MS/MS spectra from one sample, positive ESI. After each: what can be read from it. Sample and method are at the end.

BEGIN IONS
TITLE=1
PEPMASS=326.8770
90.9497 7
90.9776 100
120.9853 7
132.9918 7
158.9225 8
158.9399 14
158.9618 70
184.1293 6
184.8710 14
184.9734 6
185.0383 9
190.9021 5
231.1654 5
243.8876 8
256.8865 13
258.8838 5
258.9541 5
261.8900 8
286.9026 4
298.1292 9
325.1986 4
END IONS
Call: Probably not a sample metabolite as such: salt cluster ion, C2H4O4Cl2F3Na3K+. A better scan would help confirm this. Estimated probability 0.93. It comes off at 9.2 min.

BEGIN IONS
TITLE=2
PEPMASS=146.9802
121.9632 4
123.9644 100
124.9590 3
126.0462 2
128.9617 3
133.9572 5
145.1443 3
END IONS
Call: Reads as inorganic or metal-containing ion. Estimated probability 0.80. It comes off at 9.2 min.

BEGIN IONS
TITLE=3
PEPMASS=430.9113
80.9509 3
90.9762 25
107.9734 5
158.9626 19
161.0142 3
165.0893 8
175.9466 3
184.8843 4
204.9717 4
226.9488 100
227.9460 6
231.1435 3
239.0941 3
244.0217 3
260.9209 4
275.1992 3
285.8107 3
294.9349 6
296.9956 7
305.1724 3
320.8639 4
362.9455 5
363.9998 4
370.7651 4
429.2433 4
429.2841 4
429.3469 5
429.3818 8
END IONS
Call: Reads as inorganic or metal-containing ion. Estimated probability 0.80. It comes off at 9.3 min.

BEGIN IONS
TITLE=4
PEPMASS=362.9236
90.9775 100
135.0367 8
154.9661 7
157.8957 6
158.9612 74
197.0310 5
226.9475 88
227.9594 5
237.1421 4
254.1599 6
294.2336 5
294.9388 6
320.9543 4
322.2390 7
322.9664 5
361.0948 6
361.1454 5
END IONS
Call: Reads as inorganic or metal-containing ion. Estimated probability 0.80. It comes off at 9.6 min.

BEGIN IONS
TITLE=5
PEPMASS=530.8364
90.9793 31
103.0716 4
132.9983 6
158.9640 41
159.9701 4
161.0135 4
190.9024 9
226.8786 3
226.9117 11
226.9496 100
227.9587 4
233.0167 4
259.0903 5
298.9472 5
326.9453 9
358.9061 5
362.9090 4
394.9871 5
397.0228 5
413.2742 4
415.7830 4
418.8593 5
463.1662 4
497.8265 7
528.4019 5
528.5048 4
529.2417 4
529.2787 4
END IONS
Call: Reads as inorganic or metal-containing ion. Estimated probability 0.80. It comes off at 9.5 min.

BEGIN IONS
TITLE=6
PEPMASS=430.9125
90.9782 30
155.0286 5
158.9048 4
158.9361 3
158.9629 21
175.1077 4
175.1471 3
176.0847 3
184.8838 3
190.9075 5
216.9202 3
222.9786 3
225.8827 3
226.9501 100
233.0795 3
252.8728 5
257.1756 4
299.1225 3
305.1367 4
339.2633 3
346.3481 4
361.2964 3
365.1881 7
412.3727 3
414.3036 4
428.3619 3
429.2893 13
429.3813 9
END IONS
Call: Reads as inorganic or metal-containing ion. Estimated probability 0.80. It comes off at 9.5 min.

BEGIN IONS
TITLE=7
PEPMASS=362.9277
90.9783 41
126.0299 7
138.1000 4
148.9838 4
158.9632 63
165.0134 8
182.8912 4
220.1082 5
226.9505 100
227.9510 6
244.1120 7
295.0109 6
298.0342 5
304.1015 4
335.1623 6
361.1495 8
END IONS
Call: Reads as inorganic or metal-containing ion. Estimated probability 0.80. It comes off at 9.4 min.

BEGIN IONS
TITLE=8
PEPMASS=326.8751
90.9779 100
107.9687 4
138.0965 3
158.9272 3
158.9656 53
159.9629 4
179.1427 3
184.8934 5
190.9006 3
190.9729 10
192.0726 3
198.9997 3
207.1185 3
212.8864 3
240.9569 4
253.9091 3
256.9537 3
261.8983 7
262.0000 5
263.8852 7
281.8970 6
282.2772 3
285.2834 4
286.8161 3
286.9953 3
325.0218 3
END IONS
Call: Probably not a sample metabolite as such: salt cluster ion, C2H4O4Cl2F3Na3K+. Estimated probability 0.97. It comes off at 9.3 min.

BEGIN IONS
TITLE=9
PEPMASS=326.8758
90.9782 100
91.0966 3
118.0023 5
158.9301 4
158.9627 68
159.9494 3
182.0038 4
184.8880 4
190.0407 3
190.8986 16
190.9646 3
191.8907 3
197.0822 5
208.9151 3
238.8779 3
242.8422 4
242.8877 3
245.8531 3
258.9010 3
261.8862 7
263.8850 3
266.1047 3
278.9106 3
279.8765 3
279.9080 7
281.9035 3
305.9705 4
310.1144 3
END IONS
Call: Reads as inorganic or metal-containing ion. Estimated probability 0.80. It comes off at 9.2 min.

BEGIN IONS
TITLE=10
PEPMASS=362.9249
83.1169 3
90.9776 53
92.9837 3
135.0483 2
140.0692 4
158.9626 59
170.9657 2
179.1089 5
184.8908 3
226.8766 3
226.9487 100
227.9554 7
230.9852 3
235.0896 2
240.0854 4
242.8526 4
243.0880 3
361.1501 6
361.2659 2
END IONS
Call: Reads as inorganic or metal-containing ion. Estimated probability 0.80. It comes off at 9.6 min.

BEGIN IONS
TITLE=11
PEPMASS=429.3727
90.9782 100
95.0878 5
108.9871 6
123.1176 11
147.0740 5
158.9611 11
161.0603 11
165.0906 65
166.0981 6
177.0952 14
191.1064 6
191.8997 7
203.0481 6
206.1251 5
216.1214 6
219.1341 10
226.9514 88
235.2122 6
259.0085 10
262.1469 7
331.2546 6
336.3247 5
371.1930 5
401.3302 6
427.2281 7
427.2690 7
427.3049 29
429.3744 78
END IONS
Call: Ion formula C29H49O2+; adduct and structure open. A better scan would help confirm this. Some main peaks are unassigned, so the spectrum may be mixed. It comes off at 9.1 min.

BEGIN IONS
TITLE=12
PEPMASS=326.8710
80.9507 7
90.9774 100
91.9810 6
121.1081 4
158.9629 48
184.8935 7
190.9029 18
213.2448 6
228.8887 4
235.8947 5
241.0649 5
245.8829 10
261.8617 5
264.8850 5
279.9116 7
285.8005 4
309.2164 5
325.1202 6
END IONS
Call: Reads as inorganic or metal-containing ion. A better scan would help confirm this. Estimated probability 0.59. It comes off at 9.3 min.

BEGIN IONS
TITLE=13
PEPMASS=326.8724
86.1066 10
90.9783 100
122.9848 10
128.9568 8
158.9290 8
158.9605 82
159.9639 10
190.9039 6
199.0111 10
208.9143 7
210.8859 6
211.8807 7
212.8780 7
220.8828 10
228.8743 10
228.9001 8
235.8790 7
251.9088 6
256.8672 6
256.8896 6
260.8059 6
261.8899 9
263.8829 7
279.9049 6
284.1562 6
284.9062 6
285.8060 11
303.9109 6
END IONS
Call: Reads as inorganic or metal-containing ion. A better scan would help confirm this. Estimated probability 0.70. It comes off at 9.1 min.

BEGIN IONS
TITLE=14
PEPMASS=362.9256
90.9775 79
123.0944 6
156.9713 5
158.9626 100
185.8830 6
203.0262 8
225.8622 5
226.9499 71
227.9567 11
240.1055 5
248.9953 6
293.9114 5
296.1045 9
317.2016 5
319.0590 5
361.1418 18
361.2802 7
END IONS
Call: Reads as inorganic or metal-containing ion. Estimated probability 0.80. It comes off at 9.4 min.

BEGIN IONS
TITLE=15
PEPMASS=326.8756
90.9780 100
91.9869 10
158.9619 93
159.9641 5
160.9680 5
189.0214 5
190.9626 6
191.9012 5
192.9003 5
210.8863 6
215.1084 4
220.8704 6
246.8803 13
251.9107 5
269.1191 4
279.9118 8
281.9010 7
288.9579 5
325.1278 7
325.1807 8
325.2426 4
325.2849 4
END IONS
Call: Probably not a sample metabolite as such: salt cluster ion, C2H4O4Cl2F3Na3K+. A better scan would help confirm this. Estimated probability 0.95. It comes off at 9.3 min.

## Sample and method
Organism or sample type: Homo sapiens
Acquired on: impact
Sample: time: day 0; method: C18 reverse phase, ESI positive, Maxis Impact HD; extract: ethanol-water (9:1); clinical group: healthy; material: feces
Data set: Malawi Legume Study
Keywords: Stool, metabolomics
